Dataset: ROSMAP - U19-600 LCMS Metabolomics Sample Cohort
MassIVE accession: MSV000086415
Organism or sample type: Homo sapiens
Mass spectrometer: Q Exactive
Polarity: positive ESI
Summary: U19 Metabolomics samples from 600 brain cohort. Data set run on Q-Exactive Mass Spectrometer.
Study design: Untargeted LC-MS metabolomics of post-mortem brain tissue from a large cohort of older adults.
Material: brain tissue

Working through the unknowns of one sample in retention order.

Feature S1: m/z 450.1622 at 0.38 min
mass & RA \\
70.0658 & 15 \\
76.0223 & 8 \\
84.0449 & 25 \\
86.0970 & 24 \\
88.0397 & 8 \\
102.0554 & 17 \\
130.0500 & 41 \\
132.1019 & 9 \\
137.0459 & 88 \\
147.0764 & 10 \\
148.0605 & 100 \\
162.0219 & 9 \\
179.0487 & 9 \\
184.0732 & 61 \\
Ranked ion formulas (unconfirmed): C19H24N5O8+ 0.35. Small ions: 147.0764 C5H11N2O3+, 137.0459 C5H5N4O+, 132.1019 C6H14NO2+, 130.0500 C5H8NO3+, 102.0554 C4H8NO2+, 88.0397 C3H6NO2+, 86.0970 C5H12N+, 84.0449 C4H6NO+. Possible markers: 84.0449 (glutamate or glutamine fragment).

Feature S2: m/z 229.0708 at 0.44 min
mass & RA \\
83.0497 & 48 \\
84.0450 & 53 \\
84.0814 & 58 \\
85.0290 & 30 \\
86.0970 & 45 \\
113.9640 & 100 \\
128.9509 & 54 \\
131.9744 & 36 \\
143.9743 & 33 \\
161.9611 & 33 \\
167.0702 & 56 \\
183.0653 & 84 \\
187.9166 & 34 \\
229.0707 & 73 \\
Mass differences fit CH2O2 to 183.0653. Small ions: 85.0290 C4H5O2+, 84.0450 C4H6NO+, 83.0497 C5H7O+. Possible markers: 84.0450 (glutamate or glutamine fragment).

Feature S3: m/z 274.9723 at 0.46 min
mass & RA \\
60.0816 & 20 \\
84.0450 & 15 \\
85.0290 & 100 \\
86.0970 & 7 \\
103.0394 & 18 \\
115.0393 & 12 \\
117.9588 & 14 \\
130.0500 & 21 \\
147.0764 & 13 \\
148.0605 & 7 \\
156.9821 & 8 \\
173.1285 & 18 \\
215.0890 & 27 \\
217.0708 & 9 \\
Likely inorganic or metal-containing ion. This scan alone may not settle the call.

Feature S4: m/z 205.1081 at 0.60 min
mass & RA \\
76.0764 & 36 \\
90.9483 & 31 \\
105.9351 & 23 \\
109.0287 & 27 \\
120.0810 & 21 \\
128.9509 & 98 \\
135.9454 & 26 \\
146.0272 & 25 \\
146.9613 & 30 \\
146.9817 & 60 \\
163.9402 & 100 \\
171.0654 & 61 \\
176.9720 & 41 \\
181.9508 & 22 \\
Small ions: 120.0810 C8H10N+. Possible markers: 120.0810 (phenylalanine immonium).

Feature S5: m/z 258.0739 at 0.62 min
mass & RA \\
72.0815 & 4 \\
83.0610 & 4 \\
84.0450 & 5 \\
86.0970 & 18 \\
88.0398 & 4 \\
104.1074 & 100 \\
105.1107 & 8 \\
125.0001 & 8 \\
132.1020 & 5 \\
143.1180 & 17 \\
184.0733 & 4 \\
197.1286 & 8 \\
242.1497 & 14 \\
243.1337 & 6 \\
Likely pantothenic acid, CC(C)(CO)C(O)C(=O)NCCC(=O)O (C9H17NO5, [M+K]+). This ion alone may not settle the call.
Peaks:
- 184.0733 C7H15KNO2+ loss of C2H2O3
- 132.1020 C6H14NO2+ loss of C3H3KO3
- 125.0001 C4H6KO2+ loss of C5H11NO3
- 104.1074 C5H14NO+ loss of C4H3KO4
- 86.0970 C5H12N+ loss of C4H5KO5
- 84.0450 C4H6NO+ loss of C5H11KO4

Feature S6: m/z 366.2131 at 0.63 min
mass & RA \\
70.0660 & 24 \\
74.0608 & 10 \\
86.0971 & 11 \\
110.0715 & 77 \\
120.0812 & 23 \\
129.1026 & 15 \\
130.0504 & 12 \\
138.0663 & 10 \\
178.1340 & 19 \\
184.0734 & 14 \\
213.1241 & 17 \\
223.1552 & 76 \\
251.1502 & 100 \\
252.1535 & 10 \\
[M+H]+ of C17H27N5O4; a weak lead is CC(C)CC(NC(=O)C(N)Cc1cnc[nH]1)C(=O)N1CCCC1C(=O)O or something close to it. Likely class: Carboxylic acids and derivatives.
Structure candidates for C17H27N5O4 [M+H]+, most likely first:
- CC(C)CC(NC(=O)C(N)Cc1cnc[nH]1)C(=O)N1CCCC1C(=O)O (30%)
- CCC(C)C(NC(=O)C(N)Cc1cnc[nH]1)C(=O)N1CCCC1C(=O)O (16%)
- not listed (54%)
Peaks:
- 251.1502 C12H19N4O2+ loss of C5H9NO2
- 223.1552 C11H19N4O+ loss of C6H9NO3
- 213.1241 C10H17N2O3+ loss of C7H11N3O
- 184.0734 C9H12O4+•
- 178.1340 C10H16N3+ loss of C7H12N2O4
- 138.0663 C6H8N3O+
- 130.0504 C5H8NO3+
- 129.1026 C6H13N2O+
- 120.0812 C8H10N+
- 110.0715 C5H8N3+
- 86.0971 C5H12N+
- 74.0608 C3H8NO+
- 70.0660 C4H8N+

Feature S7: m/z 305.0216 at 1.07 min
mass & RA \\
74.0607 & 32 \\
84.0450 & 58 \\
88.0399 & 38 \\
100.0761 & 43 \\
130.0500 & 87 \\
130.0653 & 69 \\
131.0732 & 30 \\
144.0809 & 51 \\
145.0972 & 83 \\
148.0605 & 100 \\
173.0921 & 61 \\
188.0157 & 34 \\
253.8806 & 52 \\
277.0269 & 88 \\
Mass differences fit CO to 277.0269. Small ions: 130.0653 C9H8N+, 100.0761 C5H10NO+, 88.0399 C3H6NO2+, 84.0450 C4H6NO+. Possible markers: 130.0653 (indole methylene), 84.0450 (glutamate or glutamine fragment).

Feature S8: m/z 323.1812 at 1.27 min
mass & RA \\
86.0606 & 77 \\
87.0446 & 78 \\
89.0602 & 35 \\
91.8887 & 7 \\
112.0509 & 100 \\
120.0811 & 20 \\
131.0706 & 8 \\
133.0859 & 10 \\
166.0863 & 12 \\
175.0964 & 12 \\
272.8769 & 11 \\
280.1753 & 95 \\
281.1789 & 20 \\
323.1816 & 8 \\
Mass differences fit HNCO to 280.1753. Small ions: 133.0859 C6H13O3+, 131.0706 C6H11O3+, 120.0811 C8H10N+, 112.0509 C4H6N3O+, 89.0602 C4H9O2+, 87.0446 C4H7O2+, 86.0606 C4H8NO+. Possible markers: 120.0811 (phenylalanine immonium), 89.0602 (polyethylene glycol unit).
